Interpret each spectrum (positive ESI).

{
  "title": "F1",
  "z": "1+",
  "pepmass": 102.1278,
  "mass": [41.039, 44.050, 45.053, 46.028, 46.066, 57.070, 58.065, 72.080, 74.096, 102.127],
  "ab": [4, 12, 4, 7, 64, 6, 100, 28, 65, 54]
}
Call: [M+H]+ of C6H15N, probably Triethylamine, CCN(CC)CC. Class: Organonitrogen compounds. Confidence 0.80.
Fragment ions: 102.127 precursor | 74.096 C4H12N+ (loss of C2H4) | 72.080 C4H10N+ (loss of C2H6) | 58.065 C3H8N+ (loss of C3H8) | 57.070 C4H9+ (loss of C2H7N) | 46.066 C2H8N+ (loss of C4H8) | 44.050 C2H6N+ (loss of C4H10) | 41.039 C3H5+ (loss of C3H11N)
Structure candidates for C6H15N [M+H]+, most likely first: Triethylamine, CCN(CC)CC 0.80 | not listed 0.20

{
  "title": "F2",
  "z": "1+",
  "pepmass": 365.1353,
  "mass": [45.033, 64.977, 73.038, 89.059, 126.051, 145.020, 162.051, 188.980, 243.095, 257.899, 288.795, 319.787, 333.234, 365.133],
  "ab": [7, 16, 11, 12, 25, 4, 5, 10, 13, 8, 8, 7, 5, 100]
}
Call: Small ions: 89.059 C4H9O2+, 45.033 C2H5O+.

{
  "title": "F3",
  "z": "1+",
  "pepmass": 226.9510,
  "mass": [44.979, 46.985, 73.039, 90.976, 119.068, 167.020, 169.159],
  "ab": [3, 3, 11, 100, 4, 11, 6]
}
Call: No confident match or formula.

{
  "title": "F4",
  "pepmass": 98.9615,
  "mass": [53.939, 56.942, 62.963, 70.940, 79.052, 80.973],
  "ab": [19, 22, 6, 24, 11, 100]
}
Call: Reads as inorganic or metal-containing ion. Confidence 0.80.

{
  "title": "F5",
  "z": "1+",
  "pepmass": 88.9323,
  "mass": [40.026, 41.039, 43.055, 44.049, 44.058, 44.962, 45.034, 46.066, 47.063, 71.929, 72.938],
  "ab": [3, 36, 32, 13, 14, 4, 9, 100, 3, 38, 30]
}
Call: Likely iron adduct ion: FeHO2+. Confidence 0.97.

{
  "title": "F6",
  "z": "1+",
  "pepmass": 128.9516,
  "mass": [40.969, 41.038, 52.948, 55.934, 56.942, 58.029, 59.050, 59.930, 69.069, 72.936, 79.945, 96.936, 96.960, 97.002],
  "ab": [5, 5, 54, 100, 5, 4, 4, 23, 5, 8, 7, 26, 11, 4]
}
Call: Reads as inorganic or metal-containing ion. Confidence 0.80.

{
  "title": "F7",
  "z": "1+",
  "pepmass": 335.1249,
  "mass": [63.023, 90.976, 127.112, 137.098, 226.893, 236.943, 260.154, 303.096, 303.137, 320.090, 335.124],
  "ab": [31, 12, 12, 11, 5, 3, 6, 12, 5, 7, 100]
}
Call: Small ions: 127.112 C8H15O+, 63.023 C5H3+.

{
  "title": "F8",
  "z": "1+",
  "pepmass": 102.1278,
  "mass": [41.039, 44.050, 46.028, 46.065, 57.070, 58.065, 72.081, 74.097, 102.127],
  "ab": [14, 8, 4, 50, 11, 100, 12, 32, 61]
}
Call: [M+H]+ of C6H15N, probably Triethylamine, CCN(CC)CC. Class: Organonitrogen compounds. Confidence 0.80.
Fragment ions: 102.127 precursor | 74.097 C4H12N+ (loss of C2H4) | 72.081 C4H10N+ (loss of C2H6) | 58.065 C3H8N+ (loss of C3H8) | 57.070 C4H9+ (loss of C2H7N) | 46.065 C2H8N+ (loss of C4H8) | 44.050 C2H6N+ (loss of C4H10) | 41.039 C3H5+ (loss of C3H11N)
Structure candidates for C6H15N [M+H]+, most likely first: Triethylamine, CCN(CC)CC 0.80 | not listed 0.20

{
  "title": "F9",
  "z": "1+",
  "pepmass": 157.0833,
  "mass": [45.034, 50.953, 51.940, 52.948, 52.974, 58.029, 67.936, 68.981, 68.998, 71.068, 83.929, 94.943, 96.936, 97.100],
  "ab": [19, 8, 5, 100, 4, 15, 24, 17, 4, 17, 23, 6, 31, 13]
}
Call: Reads as inorganic or metal-containing ion. This scan alone may not settle the call. Confidence 0.78.

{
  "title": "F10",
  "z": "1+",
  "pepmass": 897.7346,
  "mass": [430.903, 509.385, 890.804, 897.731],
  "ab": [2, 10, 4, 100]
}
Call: Best ion formula, uncertain: C55H102KO6+.
Fragment ions: 897.731 precursor | 509.385 C30H53O6+

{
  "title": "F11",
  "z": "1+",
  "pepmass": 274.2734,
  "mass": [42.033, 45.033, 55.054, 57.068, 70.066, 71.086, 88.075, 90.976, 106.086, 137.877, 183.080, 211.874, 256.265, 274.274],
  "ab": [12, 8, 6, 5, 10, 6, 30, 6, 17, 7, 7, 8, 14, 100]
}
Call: Composition C16H36NO2+; not identified further. Confidence 0.99.
Fragment ions: 274.274 precursor | 106.086 C4H12NO2+ (loss of C12H24) | 88.075 C4H10NO+ (loss of C12H26O) | 71.086 C5H11+ | 70.066 C4H8N+ | 55.054 C4H7+ | 45.033 C2H5O+ | 42.033 C2H4N+
Structure candidates, most likely first: Palmitic acid, CCCCCCCCCCCCCCCC(=O)O as [M+NH4]+ 0.30 | Lauryldiethanolamine, CCCCCCCCCCCCN(CCO)CCO as [M+H]+ 0.30 | not listed 0.40

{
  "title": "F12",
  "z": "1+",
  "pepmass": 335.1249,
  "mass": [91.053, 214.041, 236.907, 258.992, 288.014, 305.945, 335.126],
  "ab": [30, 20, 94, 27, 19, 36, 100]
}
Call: Best ion formula, uncertain: C19H20NaO4+.

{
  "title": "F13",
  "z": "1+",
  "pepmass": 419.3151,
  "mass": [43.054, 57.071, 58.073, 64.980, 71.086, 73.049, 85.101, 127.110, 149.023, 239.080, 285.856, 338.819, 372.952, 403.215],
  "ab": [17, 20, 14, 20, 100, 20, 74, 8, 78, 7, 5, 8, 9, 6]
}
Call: Best ion formula, uncertain: C26H43O4+. The call may need more than this one scan. Confidence 0.65.
Fragment ions: 149.023 C8H5O3+ | 85.101 C6H13+ | 71.086 C5H11+ | 43.054 C3H7+
Structure candidates for C26H42O4 [M+H]+, most likely first: Diisononyl phthalate, CC(C)CCCCCCOC(=O)c1ccccc1C(=O)OCCCCCCC(C)C 0.19 | Maxacalcitol, C=C1C(=CC=C2CCCC3(C)C2CCC3C(C)OCCC(C)(C)O)CC(O)CC1O 0.15 | Bis(3,5,5-trimethylhexyl) phthalate, CC(CCOC(=O)c1ccccc1C(=O)OCCC(C)CC(C)(C)C)CC(C)(C)C 0.06 | Dinonyl phthalate, CCCCCCCCCOC(=O)c1ccccc1C(=O)OCCCCCCCCC 0.04 | not listed 0.56

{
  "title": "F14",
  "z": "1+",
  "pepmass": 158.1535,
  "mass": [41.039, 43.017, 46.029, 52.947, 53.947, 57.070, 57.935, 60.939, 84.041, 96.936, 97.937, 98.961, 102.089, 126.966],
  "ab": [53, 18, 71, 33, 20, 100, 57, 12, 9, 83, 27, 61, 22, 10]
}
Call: Ion C9H20NO+, likely [M+H]+ of C9H19NO; structure open. Much of the strong signal is not assigned to this ion.

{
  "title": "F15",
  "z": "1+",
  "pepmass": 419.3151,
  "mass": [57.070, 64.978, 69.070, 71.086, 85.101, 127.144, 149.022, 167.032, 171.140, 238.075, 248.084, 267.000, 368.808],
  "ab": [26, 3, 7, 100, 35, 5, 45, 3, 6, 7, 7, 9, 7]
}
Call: Ranked ion formulas (unconfirmed): C26H43O4+, score 0.81. Top candidate: [M+H]+ of C26H42O4. Assuming C26H43O4+: peaks explained: 149.022 C8H5O3+, 85.101 C6H13+, 71.086 C5H11+, 69.070 C5H9+, 57.070 C4H9+. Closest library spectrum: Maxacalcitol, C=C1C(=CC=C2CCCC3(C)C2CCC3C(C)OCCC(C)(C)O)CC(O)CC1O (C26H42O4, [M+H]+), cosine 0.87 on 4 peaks; too weak to name it.

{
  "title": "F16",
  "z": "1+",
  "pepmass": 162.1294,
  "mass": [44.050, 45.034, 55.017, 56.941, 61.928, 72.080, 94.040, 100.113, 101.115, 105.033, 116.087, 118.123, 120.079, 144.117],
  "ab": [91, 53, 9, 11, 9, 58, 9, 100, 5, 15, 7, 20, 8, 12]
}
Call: Small ions: 72.080 C4H10N+, 44.050 C2H6N+.

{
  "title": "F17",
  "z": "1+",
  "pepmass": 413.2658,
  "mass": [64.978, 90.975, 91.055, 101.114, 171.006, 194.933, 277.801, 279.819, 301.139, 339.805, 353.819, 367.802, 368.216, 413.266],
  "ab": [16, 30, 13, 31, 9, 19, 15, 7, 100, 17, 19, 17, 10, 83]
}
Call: Tentatively Diisooctyl phthalate, CC(C)CCCCCOC(=O)c1ccccc1C(=O)OCCCCCC(C)C or a related isomer (C24H38O4, [M+Na]+).

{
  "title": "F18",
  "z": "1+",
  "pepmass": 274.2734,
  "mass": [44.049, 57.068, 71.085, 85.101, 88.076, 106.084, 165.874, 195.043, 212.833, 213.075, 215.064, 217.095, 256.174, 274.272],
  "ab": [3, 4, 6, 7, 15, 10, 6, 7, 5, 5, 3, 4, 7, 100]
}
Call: Composition C16H36NO2+; not identified further.

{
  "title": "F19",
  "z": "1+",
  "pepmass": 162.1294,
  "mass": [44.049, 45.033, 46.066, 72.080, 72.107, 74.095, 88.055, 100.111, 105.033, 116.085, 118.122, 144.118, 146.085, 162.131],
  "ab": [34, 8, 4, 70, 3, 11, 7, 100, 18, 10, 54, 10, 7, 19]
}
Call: Mass differences fit H2O to 144.118. Small ions: 100.111 C6H14N+, 72.080 C4H10N+, 44.049 C2H6N+.

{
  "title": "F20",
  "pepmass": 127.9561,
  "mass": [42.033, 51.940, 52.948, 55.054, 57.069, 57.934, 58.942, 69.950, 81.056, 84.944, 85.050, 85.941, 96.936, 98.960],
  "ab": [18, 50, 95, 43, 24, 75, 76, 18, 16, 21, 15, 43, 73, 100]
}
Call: Reads as inorganic or metal-containing ion. Confidence 0.80.

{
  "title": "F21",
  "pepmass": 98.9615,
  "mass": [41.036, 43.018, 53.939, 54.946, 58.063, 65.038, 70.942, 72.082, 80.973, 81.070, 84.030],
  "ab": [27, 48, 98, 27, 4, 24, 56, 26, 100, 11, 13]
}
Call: Unassigned.

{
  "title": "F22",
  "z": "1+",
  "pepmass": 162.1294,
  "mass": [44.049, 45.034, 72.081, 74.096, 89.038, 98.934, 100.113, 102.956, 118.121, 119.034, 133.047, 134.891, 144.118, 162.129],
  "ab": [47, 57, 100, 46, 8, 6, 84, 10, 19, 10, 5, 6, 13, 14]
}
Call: Mass differences fit H2O to 144.118. Small ions: 89.038 C7H5+, 74.096 C4H12N+, 44.049 C2H6N+.

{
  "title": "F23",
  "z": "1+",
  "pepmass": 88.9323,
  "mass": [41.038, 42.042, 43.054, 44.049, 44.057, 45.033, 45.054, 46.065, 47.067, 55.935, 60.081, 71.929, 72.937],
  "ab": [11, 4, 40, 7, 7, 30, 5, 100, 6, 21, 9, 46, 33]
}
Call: Likely iron adduct ion: FeHO2+. Confidence 0.97.

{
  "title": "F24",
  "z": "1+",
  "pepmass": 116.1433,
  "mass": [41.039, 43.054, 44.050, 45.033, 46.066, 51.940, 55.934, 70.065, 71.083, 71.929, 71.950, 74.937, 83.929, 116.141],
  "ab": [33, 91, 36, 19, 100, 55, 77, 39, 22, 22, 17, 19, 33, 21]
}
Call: Ion C7H18N+, likely [M+H]+ of C7H17N; structure open. Much of the strong signal is not assigned to this ion.

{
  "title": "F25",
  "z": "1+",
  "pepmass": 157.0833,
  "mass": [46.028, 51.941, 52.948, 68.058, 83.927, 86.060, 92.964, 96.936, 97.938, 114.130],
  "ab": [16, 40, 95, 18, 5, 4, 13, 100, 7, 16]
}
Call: Reads as inorganic or metal-containing ion. Confidence 0.80.

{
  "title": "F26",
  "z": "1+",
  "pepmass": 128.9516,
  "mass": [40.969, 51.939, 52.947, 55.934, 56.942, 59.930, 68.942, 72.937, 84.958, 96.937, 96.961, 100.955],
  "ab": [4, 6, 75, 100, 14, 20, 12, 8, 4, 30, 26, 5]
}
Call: Reads as inorganic or metal-containing ion. Confidence 0.80.

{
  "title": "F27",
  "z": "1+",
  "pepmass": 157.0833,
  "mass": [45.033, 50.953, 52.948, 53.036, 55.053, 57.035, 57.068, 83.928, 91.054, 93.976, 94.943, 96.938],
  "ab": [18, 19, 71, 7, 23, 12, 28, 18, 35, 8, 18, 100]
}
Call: Reads as inorganic or metal-containing ion. This scan alone may not settle the call. Confidence 0.78.

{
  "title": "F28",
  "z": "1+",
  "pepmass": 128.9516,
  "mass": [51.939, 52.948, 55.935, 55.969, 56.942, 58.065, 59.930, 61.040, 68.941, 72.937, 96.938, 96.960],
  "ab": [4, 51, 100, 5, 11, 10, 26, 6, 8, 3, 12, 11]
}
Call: Reads as inorganic or metal-containing ion. Confidence 0.80.

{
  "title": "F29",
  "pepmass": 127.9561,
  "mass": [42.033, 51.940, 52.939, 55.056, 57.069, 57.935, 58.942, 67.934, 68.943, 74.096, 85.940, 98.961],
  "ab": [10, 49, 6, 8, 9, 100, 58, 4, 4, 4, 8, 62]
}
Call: Reads as inorganic or metal-containing ion. Confidence 0.80.

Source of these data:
Species: Homo sapiens
Instrument: 6545 Q-TOF LC/MS
Study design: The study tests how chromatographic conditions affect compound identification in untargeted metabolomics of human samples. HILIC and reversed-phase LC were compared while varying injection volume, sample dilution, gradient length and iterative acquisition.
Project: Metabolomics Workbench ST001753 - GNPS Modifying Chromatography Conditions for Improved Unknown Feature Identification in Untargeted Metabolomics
